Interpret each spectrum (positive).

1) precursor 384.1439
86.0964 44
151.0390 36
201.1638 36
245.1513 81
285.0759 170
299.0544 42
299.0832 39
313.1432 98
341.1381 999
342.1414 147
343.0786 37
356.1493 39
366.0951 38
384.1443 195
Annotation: Losses from the precursor: HNCO to 341.1381. Candidate ion formulas, none certain: C21H22NO6+ (score 0.66, explains 66%). The first would be C21H21NO6 as [M+H]+. Under C21H22NO6+: fragments: 341.1381 C20H21O5+, 313.1432 C19H21O4+, 299.0544 C16H11O6+, 285.0759 C16H13O5+, 86.0964 C5H12N+. It comes off at 4.2 min.

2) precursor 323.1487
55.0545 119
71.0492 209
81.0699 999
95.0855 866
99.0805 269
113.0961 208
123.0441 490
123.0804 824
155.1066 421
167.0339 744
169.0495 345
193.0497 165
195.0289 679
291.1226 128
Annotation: [M+H]+ of C17H22O6; best candidate, uncertain: COC1CCCC(C)OC(=O)Cc2cc(O)cc(O)c2C(=O)C1. Estimated probability 0.58. It comes off at 4.1 min.
Peak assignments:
- 291.1226 C16H19O5+ (CH4O lost)
- 195.0289 C9H7O5+
- 193.0497 C10H9O4+
- 169.0495 C8H9O4+
- 167.0339 C8H7O4+
- 155.1066 C9H15O2+
- 123.0804 C8H11O+
- 123.0441 C7H7O2+
- 113.0961 C7H13O+
- 99.0805 C6H11O+
- 95.0855 C7H11+
- 81.0699 C6H9+
- 71.0492 C4H7O+
- 55.0545 C4H7+
Chance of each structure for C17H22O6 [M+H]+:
- 0.58 COC1CCCC(C)OC(=O)Cc2cc(O)cc(O)c2C(=O)C1
- 0.05 COC1CCC(=O)c2c(O)cc(O)cc2CC(=O)OC(C)CC1
- 0.37 something else

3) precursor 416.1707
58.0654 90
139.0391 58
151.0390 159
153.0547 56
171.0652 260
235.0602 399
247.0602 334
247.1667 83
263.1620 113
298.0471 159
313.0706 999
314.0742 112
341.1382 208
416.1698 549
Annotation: Tentative composition C22H26NO7+. This scan alone may not settle the call. Estimated probability 0.76. It comes off at 4.1 min.
Peak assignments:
- 416.1698 C22H26NO7+ precursor
- 341.1382 C20H21O5+ (C2H5NO2 lost)
- 313.0706 C17H13O6+
- 298.0471 C16H10O6+•
- 247.0602 C13H11O5+
- 235.0602 C12H11O5+
- 171.0652 C8H11O4+
- 153.0547 C8H9O3+
- 151.0390 C8H7O3+
- 139.0391 C7H7O3+
- 58.0654 C3H8N+

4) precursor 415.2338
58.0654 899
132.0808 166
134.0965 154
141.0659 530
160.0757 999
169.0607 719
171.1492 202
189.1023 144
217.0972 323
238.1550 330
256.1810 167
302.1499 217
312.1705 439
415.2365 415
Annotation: [M+H]+ of C22H30N4O4; a weak lead is Tentoxin, CC(C)CC1NC(=O)C(C)N(C)C(=O)CNC(=O)C(=Cc2ccccc2)N(C)C1=O or something close to it. Likely class: Carboxylic acids and derivatives. Estimated probability 0.67. It comes off at 4.1 min.
Peak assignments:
- 415.2365 C22H31N4O4+ precursor
- 312.1705 C18H22N3O2+
- 302.1499 C16H20N3O3+
- 256.1810 C16H22N3+
- 238.1550 C12H20N3O2+
- 217.0972 C12H13N2O2+
- 189.1023 C11H13N2O+
- 171.1492 C9H19N2O+
- 169.0607 C7H9N2O3+
- 160.0757 C10H10NO+
- 141.0659 C6H9N2O2+
- 134.0965 C9H12N+
- 132.0808 C9H10N+
- 58.0654 C3H8N+
Chance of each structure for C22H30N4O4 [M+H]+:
- 0.67 Tentoxin, CC(C)CC1NC(=O)C(C)N(C)C(=O)CNC(=O)C(=Cc2ccccc2)N(C)C1=O
- 0.33 something else

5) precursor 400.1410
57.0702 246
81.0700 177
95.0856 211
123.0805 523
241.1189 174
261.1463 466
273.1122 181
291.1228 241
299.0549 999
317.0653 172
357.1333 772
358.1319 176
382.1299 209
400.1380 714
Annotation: Losses from the precursor: H2O to 382.1299. Candidate ion formulas, none certain: C19H22ClF3N3O+ (score 0.88, explains 68%). The first would be C19H21ClF3N3O as [M+H]+. Under C19H22ClF3N3O+: assigned ions: 382.1299 C19H20ClF3N3+, 357.1333 C18H21ClF3N2+, 299.0549 C14H11ClF3N2+, 261.1463 C14H20F3O+, 241.1189 C14H16F3+, 123.0805 C8H11O+, 95.0856 C7H11+, 81.0700 C6H9+, 57.0702 C4H9+. It comes off at 4.1 min.

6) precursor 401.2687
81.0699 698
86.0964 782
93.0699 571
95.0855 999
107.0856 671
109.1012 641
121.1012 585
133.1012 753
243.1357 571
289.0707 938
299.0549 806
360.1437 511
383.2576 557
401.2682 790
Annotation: Losses from the precursor: H2O to 383.2576. Small ions: 133.1012 C10H13+, 121.1012 C9H13+, 109.1012 C8H13+, 107.0856 C8H11+, 95.0855 C7H11+, 93.0699 C7H9+, 86.0964 C5H12N+, 81.0699 C6H9+. Often a marker: 86.0964 (leucine or isoleucine immonium); isomers are possible. It comes off at 4.2 min.

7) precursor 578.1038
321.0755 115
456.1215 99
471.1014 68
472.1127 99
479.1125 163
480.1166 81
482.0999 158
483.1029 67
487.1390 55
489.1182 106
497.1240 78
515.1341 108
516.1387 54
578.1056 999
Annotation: Ion C30H21NNaO10+, likely [M+Na]+ of C30H21NO10; structure open. This ion alone may not settle the call. Estimated probability 0.79. It comes off at 4.1 min.
Peak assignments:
- 578.1056 C30H21NNaO10+ precursor
- 497.1240 C29H21O8+ (CNNaO2 lost)
- 482.0999 C29H17NNaO5+ (CH4O5 lost)
- 480.1166 C27H21NaO7+•
- 479.1125 C29H19O7+ (CH2NNaO3 lost)
- 456.1215 C28H19NNaO4+
- 321.0755 C19H13O5+

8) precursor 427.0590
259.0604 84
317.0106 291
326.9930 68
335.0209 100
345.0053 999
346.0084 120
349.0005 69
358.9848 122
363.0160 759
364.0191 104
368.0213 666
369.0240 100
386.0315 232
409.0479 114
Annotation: Losses from the precursor: H2O to 409.0479. It comes off at 4.2 min.

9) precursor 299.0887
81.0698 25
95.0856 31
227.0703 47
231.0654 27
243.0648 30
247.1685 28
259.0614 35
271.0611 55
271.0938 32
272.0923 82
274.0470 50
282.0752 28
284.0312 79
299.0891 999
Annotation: Losses from the precursor: CO to 271.0938. Small ions: 95.0856 C7H11+, 81.0698 C6H9+. It comes off at 4.1 min.

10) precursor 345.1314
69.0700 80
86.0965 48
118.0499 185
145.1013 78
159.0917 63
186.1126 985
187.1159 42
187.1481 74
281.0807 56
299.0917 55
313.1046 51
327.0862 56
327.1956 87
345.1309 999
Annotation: Tentative composition C17H22NaO6+. This scan alone may not settle the call. It comes off at 4.2 min.

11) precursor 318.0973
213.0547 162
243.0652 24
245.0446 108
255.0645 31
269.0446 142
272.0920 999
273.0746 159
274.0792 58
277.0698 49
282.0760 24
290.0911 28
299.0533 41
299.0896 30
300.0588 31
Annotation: Ion C16H16NO6+, likely [M+H]+ of C16H15NO6; structure open. Estimated probability 0.85. It comes off at 4.2 min.
Peak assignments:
- 277.0698 C14H13O6+ (C2H3N lost)
- 272.0920 C15H14NO4+ (CH2O2 lost)
- 269.0446 C15H9O5+ (CH7NO lost)
- 245.0446 C13H9O5+ (C3H7NO lost)
- 213.0547 C13H9O3+

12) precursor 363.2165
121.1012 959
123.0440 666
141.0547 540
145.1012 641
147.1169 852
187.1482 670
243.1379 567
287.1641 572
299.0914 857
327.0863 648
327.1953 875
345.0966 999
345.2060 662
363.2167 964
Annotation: Ion C21H31O5+, likely [M+H]+ of C21H30O5; structure open. Estimated probability 0.80. It comes off at 4.2 min.
Peak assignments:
- 363.2167 C21H31O5+ precursor
- 345.2060 C21H29O4+ (H2O lost)
- 327.1953 C21H27O3+ (2 H2O lost)
- 287.1641 C18H23O3+ (C3H8O2 lost)
- 243.1379 C16H19O2+
- 187.1482 C14H19+
- 147.1169 C11H15+
- 145.1012 C11H13+
- 141.0547 C7H9O3+
- 123.0440 C7H7O2+
- 121.1012 C9H13+

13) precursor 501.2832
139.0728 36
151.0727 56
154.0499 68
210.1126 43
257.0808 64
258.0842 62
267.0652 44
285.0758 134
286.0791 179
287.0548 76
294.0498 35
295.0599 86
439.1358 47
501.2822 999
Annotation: Tentative composition C27H42NaO7+. This scan alone may not settle the call. It comes off at 4.1 min.

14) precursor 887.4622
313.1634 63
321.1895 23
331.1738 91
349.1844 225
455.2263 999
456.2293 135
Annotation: [2M+Na]+ of C22H32N4O5; a weak lead is CC(C)CC1NC(=O)C(C)N(C)C(=O)CNC(=O)C(C(O)c2ccccc2)N(C)C1=O or something close to it. Likely class: Carboxylic acids and derivatives. This ion alone may not settle the call. Estimated probability 0.57. It comes off at 4.1 min.
Peak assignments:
- 313.1634 C15H22N4NaO2+

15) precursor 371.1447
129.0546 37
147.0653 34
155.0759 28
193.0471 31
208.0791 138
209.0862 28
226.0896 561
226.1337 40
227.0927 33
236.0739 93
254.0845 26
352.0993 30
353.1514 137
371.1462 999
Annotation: Tentative composition C16H23N2O8+. This ion alone may not settle the call. It comes off at 4.2 min.

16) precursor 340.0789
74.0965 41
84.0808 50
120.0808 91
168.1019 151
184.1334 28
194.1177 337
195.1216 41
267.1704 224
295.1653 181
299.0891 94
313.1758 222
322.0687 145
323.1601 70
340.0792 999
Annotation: Tentative composition C16H15NNaO6+. It comes off at 4.2 min.

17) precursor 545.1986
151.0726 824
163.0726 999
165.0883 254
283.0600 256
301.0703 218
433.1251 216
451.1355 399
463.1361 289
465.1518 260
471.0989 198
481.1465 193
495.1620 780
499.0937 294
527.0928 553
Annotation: Candidate ion formulas, none certain: C26H34NaO11+ (score 0.18, explains 69%). It comes off at 4.2 min.

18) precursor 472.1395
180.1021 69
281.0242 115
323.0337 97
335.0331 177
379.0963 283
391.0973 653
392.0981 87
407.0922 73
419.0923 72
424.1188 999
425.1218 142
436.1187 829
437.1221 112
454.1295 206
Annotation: Losses from the precursor: H2O to 454.1295, 2 H2O to 436.1187. It comes off at 4.1 min.

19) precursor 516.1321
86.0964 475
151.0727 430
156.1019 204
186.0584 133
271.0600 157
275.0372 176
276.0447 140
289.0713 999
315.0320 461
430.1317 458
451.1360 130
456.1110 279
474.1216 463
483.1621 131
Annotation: Losses from the precursor: C2H2O to 474.1216, C2H4O2 to 456.1110, C3H2O3 to 430.1317. Small ions: 156.1019 C8H14NO2+, 86.0964 C5H12N+. Often a marker: 86.0964 (leucine or isoleucine immonium); isomers are possible. It comes off at 4.2 min.

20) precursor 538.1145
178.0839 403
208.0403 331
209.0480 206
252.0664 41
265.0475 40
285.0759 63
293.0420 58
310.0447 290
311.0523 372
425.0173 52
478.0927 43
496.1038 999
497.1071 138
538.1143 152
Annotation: Tentative composition C30H20NO9+. This ion alone may not settle the call. Estimated probability 0.69. It comes off at 4.2 min.
Peak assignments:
- 538.1143 C30H20NO9+ precursor
- 496.1038 C28H18NO8+ (C2H2O lost)
- 478.0927 C28H16NO7+ (C2H4O2 lost)
- 285.0759 C16H13O5+
- 252.0664 C15H10NO3+
- 209.0480 C13H7NO2+•

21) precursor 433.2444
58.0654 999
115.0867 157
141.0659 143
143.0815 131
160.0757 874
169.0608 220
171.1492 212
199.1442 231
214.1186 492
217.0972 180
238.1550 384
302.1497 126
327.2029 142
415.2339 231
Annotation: [M+H]+ of C22H32N4O5; a weak lead is CC(C)CC1NC(=O)C(C)N(C)C(=O)CNC(=O)C(C(O)c2ccccc2)N(C)C1=O or something close to it. Likely class: Carboxylic acids and derivatives. Estimated probability 0.66. It comes off at 4.1 min.
Peak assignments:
- 415.2339 C22H31N4O4+ (H2O lost)
- 327.2029 C15H27N4O4+
- 302.1497 C16H20N3O3+
- 238.1550 C12H20N3O2+
- 217.0972 C12H13N2O2+
- 214.1186 C9H16N3O3+
- 199.1442 C10H19N2O2+
- 171.1492 C9H19N2O+
- 169.0608 C7H9N2O3+
- 160.0757 C10H10NO+
- 143.0815 C6H11N2O2+
- 141.0659 C6H9N2O2+
- 115.0867 C5H11N2O+
- 58.0654 C3H8N+
Chance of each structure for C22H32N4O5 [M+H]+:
- 0.66 CC(C)CC1NC(=O)C(C)N(C)C(=O)CNC(=O)C(C(O)c2ccccc2)N(C)C1=O
- 0.34 something else

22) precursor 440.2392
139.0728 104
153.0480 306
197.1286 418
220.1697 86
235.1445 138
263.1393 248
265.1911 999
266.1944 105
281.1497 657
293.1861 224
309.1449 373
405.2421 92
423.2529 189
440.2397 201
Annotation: Candidate ion formulas, none certain: C21H34N3O7+ (score 0.56, explains 68%). The first would be C21H33N3O7 as [M+H]+. Under C21H34N3O7+: main product ions: 309.1449 C15H21N2O5+, 293.1861 C16H25N2O3+, 281.1497 C14H21N2O4+, 265.1911 C15H25N2O2+, 263.1393 C14H19N2O3+, 235.1445 C13H19N2O2+, 220.1697 C14H22NO+, 197.1286 C10H17N2O2+. It comes off at 4.1 min.

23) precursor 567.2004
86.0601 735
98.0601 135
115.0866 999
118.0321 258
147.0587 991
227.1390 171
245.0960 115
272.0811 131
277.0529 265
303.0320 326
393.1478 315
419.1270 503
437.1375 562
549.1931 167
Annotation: Tentative composition C26H35N2O10S+. Estimated probability 0.77. It comes off at 4.1 min.
Peak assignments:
- 437.1375 C20H25N2O7S+
- 419.1270 C20H23N2O6S+
- 393.1478 C19H25N2O5S+
- 303.0320 C15H11O5S+
- 277.0529 C14H13O4S+
- 227.1390 C11H19N2O3+
- 147.0587 C5H11N2OS+
- 118.0321 C4H8NOS+
- 115.0866 C5H11N2O+
- 98.0601 C5H8NO+
- 86.0601 C4H8NO+

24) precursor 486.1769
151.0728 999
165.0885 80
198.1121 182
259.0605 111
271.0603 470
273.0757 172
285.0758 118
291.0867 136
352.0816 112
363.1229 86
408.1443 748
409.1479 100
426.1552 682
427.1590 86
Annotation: Losses from the precursor: C2H4O2 to 426.1552. It comes off at 4.1 min.

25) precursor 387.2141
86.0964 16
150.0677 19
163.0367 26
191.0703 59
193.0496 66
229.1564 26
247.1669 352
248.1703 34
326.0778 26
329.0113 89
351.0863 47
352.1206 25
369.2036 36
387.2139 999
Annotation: Ion C21H32NaO5+, likely [M+Na]+ of C21H32O5; structure open. Estimated probability 0.78. It comes off at 4.0 min.
Peak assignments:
- 387.2139 C21H32NaO5+ precursor
- 369.2036 C21H30NaO4+ (H2O lost)
- 247.1669 C14H24NaO2+
- 229.1564 C14H22NaO+
- 193.0496 C10H9O4+
- 191.0703 C11H11O3+
- 163.0367 C7H8NaO3+

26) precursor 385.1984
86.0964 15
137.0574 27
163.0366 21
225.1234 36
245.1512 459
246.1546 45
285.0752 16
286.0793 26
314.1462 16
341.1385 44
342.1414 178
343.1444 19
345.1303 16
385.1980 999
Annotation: Ion C21H30NaO5+, likely [M+Na]+ of C21H30O5; structure open. This scan alone may not settle the call. Estimated probability 0.81. It comes off at 4.2 min.
Peak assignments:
- 385.1980 C21H30NaO5+ precursor
- 245.1512 C14H22NaO2+
- 163.0366 C7H8NaO3+
- 137.0574 C6H10NaO2+
Chance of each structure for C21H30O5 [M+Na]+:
- 0.05 Talarolutin A, CC1CC(=O)C2=C(O1)OC1(C)CCC3C(C)(C)C(O)CC(=O)C3(C)C1C2
- 0.04 CC1CC(=O)C2=C(O1)OC1(C)CCC3(O)C(C)(C)CCC(=O)C3(C)C1C2
- 0.03 CC(C=O)=CCCC(C)C1=CCC(C)(O)C1CC1=C(O)CCC(O)C1=O
- 0.88 something else

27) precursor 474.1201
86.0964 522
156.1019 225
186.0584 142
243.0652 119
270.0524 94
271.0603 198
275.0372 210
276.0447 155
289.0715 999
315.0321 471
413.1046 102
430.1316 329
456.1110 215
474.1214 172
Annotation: Losses from the precursor: CO2 to 430.1316. Small ions: 156.1019 C8H14NO2+, 86.0964 C5H12N+. Often a marker: 86.0964 (leucine or isoleucine immonium); isomers are possible. Candidate ion formulas, none certain: C23H24NO8S+ (score 0.09, explains 96%). It comes off at 4.2 min.

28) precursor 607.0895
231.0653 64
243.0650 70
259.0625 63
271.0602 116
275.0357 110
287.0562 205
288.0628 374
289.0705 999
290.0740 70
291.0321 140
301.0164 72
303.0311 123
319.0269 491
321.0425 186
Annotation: Tentative composition C30H23O12S+. Estimated probability 0.81. It comes off at 4.2 min.
Peak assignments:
- 321.0425 C15H13O6S+
- 319.0269 C15H11O6S+
- 301.0164 C15H9O5S+
- 291.0321 C14H11O5S+
- 289.0705 C15H13O6+
- 288.0628 C15H12O6+•
- 271.0602 C15H11O5+
- 243.0650 C14H11O4+
- 231.0653 C13H11O4+

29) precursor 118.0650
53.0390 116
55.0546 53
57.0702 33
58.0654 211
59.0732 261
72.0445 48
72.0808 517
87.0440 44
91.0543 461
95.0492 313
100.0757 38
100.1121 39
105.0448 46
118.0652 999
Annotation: Tentative composition C8H8N+. It comes off at 4.0 min.

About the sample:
Source: Alternaria
Acquired on: Q Exactive
Preparation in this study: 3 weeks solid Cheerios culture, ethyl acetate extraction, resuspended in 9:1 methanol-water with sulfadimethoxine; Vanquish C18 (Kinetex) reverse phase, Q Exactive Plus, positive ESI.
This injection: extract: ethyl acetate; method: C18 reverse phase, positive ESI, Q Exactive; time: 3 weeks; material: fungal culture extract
Dataset: Chemical and Genetic Fungal Diversity
Accession: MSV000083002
